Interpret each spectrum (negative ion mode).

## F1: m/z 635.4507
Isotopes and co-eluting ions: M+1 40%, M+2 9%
71.012: 78 C3H3O2-,
73.028: 6 C3H5O2-,
85.028: 11 C4H5O2-,
87.007: 11,
89.023: 100 C3H5O3-,
101.023: 55 C4H5O3-,
113.023: 52 C5H5O3-,
119.034: 46 C4H7O4-,
161.044: 21 C6H9O5-,
201.237: 9
Annotation: [M+CH3COO]- of C35H60O6; a weak lead is Daucosterol, CCC(CCC(C)C1CCC2C3CC=C4CC(OC5OC(CO)C(O)C(O)C5O)CCC4(C)C3CCC12C)C(C)C or something close to it. RT 4.1 min. Collision energy 30.
Structure candidates for C35H60O6 [M+CH3COO]-, most likely first: Daucosterol, CCC(CCC(C)C1CCC2C3CC=C4CC(OC5OC(CO)C(O)C(O)C5O)CCC4(C)C3CCC12C)C(C)C (0.67) | something else (0.33)

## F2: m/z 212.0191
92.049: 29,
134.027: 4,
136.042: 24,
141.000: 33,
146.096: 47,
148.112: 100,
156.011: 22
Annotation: Formula: undetermined. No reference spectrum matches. The spectrum may be mixed. RT 4.1 min. Collision energy 30.

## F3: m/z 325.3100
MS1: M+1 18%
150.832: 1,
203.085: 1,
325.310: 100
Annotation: Best ion formula, uncertain: C21H41O2-. A better scan would help confirm this. RT 4.1 min. Collision energy 30.

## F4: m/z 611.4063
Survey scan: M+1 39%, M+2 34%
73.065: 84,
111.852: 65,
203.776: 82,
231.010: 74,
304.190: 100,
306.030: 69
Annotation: Best ion formula, uncertain: C35H60ClO6-. Another ion of the same compound would help confirm this. RT 4.1 min. Collision energy 30.

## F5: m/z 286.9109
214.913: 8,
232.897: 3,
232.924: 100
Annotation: Likely inorganic or metal-containing ion. A better scan would help confirm this. RT 4.2 min. Collision energy 30.

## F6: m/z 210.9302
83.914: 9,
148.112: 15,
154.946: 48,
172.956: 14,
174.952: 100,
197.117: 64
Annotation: Likely inorganic or metal-containing ion. RT 4.2 min. Collision energy 30.

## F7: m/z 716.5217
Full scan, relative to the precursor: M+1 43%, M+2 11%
78.957: 6 O3P-,
152.994: 20 C3H6O5P-,
255.232: 100 C16H31O2-,
460.281: 5 C23H43NO6P-,
716.521: 56 precursor
Annotation: C39H75NO8P-; most likely C39H76NO8P as [M-H]-. No structure assigned. Class: Glycerophospholipids. RT 4.2 min. Collision energy 30.
Structure candidates for C39H76NO8P [M-H]-, most likely first: LNAPE 16:0/N-18:1, CCCCCCCCC=CCCCCCCCC(=O)NCCOP(=O)(O)OCC(O)COC(=O)CCCCCCCCCCCCCCC (0.30) | something else (0.70)

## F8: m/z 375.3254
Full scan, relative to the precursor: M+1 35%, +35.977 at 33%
93.829: 1,
333.315: 2 C23H41O- (loss of C2H2O),
375.325: 100 precursor
Annotation: C25H43O2-; most likely C25H44O2 as [M-H]-. No structure assigned. A better scan would help confirm this. RT 4.2 min. Collision energy 30.
Structure candidates for C25H44O2 [M-H]-, most likely first: 5-Nonadecylresorcinol, CCCCCCCCCCCCCCCCCCCc1cc(O)cc(O)c1 (0.41) | CC(C)CCCCCCCCCCCCCCCCc1cc(O)cc(O)c1 (in silico) (0.06) | CC(C)(C)CCCCCCc1c(O)cc(O)cc1CCCCCC(C)(C)C (0.04) | CC(C)(C)CCCCCCc1cc(O)cc(O)c1CCCCCC(C)(C)C (0.03) | something else (0.46)

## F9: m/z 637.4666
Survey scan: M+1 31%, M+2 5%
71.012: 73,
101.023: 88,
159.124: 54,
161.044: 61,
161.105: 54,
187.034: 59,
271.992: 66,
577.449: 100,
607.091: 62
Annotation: Best ion formula, uncertain: C37H65O8-. Some main peaks are unassigned, so the spectrum may be mixed. RT 4.2 min. Collision energy 30.

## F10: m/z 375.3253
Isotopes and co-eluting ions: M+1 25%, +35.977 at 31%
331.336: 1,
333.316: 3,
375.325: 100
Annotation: Ion formula C25H43O2-; adduct and structure open. A better scan would help confirm this. RT 4.3 min. Collision energy 30.

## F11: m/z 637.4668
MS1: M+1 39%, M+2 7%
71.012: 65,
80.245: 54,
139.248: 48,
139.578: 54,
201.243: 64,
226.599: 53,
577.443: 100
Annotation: Ion formula C37H65O8-; adduct and structure open. Some main peaks are unassigned, so the spectrum may be mixed. RT 4.3 min. Collision energy 30.

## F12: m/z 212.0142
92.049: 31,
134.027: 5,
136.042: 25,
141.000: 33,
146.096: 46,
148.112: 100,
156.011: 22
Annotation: Formula: undetermined. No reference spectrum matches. The spectrum may be mixed. RT 4.3 min. Collision energy 30.

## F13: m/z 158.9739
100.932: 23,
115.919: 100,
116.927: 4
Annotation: Likely inorganic or metal-containing ion. RT 4.3 min. Collision energy 30.

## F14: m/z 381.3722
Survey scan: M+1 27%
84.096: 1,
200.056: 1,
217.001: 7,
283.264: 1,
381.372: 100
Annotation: Best ion formula, uncertain: C25H49O2-. RT 4.3 min. Collision energy 30.

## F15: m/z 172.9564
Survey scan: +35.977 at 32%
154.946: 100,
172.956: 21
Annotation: Best ion formula, uncertain: C7H3Cl2O-. Possibly formed in the source. RT 4.4 min. Collision energy 30.

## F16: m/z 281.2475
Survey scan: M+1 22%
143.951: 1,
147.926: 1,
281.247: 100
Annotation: Best ion formula, uncertain: C18H33O2-. A better scan would help confirm this. RT 4.4 min. Collision energy 30.

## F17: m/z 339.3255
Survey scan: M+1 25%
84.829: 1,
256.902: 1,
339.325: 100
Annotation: Best ion formula, uncertain: C22H43O2-. A better scan would help confirm this. RT 4.4 min. Collision energy 30.

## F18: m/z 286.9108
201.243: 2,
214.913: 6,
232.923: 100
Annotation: Likely inorganic or metal-containing ion. A better scan would help confirm this. RT 4.4 min. Collision energy 30.

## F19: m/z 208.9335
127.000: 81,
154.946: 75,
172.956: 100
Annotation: Best ion formula, uncertain: C7H4Cl3O-. A better scan would help confirm this. RT 4.4 min. Collision energy 30.

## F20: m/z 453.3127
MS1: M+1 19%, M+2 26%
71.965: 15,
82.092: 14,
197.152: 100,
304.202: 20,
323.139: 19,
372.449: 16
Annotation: Ion formula C27H46ClO3-; adduct and structure open. Another ion of the same compound would help confirm this. Some main peaks are unassigned, so the spectrum may be mixed. RT 4.4 min. Collision energy 30.

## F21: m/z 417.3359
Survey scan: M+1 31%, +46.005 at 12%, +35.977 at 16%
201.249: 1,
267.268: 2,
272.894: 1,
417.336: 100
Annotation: Ion formula C27H45O3-; adduct and structure open. RT 4.4 min. Collision energy 30.

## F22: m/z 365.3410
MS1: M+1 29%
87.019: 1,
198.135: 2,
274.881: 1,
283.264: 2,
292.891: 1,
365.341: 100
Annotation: Best ion formula, uncertain: C24H45O2-. RT 4.5 min. Collision energy 30.

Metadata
Organism: Homo sapiens
Mass spectrometer: Thermo Q Exactive Plus Orbitrap
Study design: Jejunal lumen fluid was sampled from one human subject at about 30 minute intervals over 8 hours. Metabolite profiles across time give insight into gastrointestinal function, with diet and acetaminophen intake recorded.
Preparation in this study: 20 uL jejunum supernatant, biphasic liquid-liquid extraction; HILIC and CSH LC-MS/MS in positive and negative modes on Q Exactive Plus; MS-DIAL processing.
Sample metadata: material: jejunum lumen supernatant; method: CSH, negative mode; time: time point 11; factor: Time point 11
Study: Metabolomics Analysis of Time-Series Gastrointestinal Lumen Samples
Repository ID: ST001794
